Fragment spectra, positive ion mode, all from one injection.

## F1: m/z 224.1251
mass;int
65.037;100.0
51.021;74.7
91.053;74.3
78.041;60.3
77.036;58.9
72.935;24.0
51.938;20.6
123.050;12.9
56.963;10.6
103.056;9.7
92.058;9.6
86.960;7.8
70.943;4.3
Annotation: Ion formula probably C12H18NO3+. This scan alone may not settle the call. Some main peaks are unassigned, so the spectrum may be mixed. tR 0.1 min.

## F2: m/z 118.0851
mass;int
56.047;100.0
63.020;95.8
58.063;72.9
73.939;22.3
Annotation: Ion formula C5H12NO2+; adduct and structure open. This scan alone may not settle the call. Some main peaks are unassigned, so the spectrum may be mixed. tR 0.2 min.

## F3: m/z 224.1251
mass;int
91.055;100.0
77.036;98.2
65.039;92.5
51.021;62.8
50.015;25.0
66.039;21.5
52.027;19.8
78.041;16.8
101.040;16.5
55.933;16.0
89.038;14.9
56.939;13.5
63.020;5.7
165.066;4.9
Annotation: Ion formula C12H18NO3+; adduct and structure open. This scan alone may not settle the call. Some main peaks are unassigned, so the spectrum may be mixed. tR 0.2 min.

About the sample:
Sample origin: Antarctic bacteria
Acquired on: Agilent QTOF
Study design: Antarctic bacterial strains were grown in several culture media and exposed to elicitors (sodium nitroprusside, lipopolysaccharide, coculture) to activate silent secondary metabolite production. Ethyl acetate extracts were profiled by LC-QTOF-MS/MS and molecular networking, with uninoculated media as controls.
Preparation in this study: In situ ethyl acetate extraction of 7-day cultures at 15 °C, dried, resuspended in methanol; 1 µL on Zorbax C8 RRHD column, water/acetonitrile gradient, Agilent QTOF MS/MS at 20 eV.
Run details: treatment: sodium nitroprusside (SNP); medium: ISP4
Project: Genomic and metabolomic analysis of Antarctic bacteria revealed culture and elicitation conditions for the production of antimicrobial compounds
